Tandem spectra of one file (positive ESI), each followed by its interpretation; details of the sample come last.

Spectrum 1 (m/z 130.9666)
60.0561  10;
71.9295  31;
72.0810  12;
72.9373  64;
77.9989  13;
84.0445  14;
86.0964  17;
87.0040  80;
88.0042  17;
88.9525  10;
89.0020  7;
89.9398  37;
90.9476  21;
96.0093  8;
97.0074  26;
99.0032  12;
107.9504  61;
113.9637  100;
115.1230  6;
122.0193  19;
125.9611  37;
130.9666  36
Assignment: Reads as iron adduct ion (FeC2H5NO2+). Retention 0.1 min.

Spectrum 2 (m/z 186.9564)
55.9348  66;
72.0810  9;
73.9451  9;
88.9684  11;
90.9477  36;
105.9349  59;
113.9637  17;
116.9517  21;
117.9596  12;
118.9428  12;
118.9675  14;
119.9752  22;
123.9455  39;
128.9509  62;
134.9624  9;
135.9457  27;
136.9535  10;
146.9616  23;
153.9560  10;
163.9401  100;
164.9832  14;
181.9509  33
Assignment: Likely inorganic or metal-containing ion. Retention 0.1 min.

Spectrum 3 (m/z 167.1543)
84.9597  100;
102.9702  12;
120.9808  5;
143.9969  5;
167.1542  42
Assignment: Ion formula probably C10H19N2+. The call may need more than this one scan. Some main peaks are unassigned, so the spectrum may be mixed. Retention 0.1 min.

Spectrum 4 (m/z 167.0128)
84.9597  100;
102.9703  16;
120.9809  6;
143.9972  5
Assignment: Likely inorganic or metal-containing ion. Retention 0.1 min.

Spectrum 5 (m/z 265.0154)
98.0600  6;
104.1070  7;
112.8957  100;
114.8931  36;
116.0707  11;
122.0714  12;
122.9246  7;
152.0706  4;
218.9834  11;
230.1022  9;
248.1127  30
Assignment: Reads as calcium adduct ion (CaC12H10O3Na+). A better scan would help confirm this. Retention 0.2 min.

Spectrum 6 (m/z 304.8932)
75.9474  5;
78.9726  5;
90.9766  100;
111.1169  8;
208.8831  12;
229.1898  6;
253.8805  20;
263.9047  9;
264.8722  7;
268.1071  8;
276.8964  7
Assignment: Likely inorganic or metal-containing ion. Retention 0.1 min.

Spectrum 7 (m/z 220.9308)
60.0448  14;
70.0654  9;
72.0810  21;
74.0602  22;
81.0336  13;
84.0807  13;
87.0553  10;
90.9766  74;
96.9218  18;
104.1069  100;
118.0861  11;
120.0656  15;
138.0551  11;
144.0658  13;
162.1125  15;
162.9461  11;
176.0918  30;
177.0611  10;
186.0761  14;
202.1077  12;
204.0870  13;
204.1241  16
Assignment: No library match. Formula: undetermined. Retention 0.2 min.

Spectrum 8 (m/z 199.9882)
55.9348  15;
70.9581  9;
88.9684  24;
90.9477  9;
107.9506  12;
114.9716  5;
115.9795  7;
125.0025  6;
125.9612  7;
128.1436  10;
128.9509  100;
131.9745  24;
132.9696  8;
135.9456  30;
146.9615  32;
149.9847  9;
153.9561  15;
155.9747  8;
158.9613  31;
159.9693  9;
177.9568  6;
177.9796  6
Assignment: Likely inorganic or metal-containing ion. Retention 0.1 min.

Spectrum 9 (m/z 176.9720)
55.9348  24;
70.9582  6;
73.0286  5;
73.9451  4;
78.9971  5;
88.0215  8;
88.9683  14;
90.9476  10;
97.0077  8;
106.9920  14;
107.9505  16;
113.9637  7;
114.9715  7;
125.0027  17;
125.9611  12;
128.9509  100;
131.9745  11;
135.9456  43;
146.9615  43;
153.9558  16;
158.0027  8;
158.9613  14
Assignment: Likely inorganic or metal-containing ion. Retention 0.1 min.

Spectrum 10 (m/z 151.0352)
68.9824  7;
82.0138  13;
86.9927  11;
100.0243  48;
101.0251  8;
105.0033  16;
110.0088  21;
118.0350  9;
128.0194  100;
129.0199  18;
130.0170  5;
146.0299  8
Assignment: Reads as magnesium adduct ion (MgC5H7N2O2+). Retention 0.1 min.

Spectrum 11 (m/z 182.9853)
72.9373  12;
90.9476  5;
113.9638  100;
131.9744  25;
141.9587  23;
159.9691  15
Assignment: Likely inorganic or metal-containing ion. Retention 0.1 min.

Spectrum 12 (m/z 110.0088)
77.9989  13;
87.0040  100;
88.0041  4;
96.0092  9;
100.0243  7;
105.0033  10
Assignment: Reads as magnesium adduct ion (MgC3H4NO2+). Retention 0.1 min.

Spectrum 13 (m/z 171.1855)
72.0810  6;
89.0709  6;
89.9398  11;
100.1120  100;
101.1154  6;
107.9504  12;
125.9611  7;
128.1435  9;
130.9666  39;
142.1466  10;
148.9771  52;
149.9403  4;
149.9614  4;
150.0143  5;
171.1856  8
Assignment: Composition C10H23N2+; not identified further. A better scan would help confirm this. Some main peaks are unassigned, so the spectrum may be mixed. Retention 0.1 min.

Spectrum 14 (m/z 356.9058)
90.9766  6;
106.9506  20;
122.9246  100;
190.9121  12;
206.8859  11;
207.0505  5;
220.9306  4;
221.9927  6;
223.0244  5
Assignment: Likely inorganic or metal-containing ion. Retention 0.2 min.

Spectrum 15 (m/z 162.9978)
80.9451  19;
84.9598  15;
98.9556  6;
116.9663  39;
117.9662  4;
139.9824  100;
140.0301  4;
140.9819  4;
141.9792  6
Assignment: Likely inorganic or metal-containing ion. Retention 0.1 min.

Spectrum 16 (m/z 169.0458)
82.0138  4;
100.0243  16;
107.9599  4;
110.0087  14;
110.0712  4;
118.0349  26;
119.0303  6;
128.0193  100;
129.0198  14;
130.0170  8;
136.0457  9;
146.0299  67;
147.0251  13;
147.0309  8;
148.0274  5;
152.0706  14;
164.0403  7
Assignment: Reads as magnesium adduct ion (MgC5H9N2O3+). A better scan would help confirm this. Retention 0.2 min.

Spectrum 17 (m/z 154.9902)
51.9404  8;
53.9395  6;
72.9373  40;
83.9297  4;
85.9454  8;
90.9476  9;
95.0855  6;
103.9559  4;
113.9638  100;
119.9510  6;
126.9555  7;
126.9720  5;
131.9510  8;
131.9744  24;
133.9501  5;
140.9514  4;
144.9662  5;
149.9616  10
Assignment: Likely inorganic or metal-containing ion. Retention 0.1 min.

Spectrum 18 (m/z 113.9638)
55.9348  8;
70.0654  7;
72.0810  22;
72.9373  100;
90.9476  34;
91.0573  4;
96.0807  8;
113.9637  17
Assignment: Reads as iron adduct ion (FeC2H4NO+). Retention 0.1 min.

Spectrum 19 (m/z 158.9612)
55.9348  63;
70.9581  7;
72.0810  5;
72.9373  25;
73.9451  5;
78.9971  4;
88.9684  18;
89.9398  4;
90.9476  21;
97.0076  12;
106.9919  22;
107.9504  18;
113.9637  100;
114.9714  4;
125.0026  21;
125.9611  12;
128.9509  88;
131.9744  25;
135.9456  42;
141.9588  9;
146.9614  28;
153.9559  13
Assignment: Likely inorganic or metal-containing ion. Retention 0.1 min.

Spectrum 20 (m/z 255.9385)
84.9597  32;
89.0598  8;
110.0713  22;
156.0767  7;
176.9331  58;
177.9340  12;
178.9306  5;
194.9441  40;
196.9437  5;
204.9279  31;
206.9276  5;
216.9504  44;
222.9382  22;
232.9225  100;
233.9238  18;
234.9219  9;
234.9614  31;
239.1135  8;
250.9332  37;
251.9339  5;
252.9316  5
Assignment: Likely inorganic or metal-containing ion. Retention 0.2 min.

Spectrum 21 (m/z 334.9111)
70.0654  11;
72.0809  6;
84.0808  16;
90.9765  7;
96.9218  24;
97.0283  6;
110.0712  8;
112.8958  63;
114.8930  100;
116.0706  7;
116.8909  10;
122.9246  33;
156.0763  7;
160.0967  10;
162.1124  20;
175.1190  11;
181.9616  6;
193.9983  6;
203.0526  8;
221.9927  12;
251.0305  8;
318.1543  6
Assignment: Likely inorganic or metal-containing ion. A better scan would help confirm this. Retention 0.2 min.

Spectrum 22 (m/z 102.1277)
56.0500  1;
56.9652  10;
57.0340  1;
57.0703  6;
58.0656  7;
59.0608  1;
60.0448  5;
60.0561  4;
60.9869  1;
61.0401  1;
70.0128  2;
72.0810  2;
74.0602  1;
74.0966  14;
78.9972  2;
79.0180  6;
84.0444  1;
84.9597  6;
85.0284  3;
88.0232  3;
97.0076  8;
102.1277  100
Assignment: C6H16N+; most likely C6H15N as [M+H]+. No structure assigned. Retention 0.1 min.

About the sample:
Source: Homo sapiens
Instrument: Q Exactive
Clinical group: schizophrenia
Method: positive mode, Q Exactive
Material: stool
Data set: Schizophrenia and aging study
Keywords: Metabolomics, Stool, LC/MS
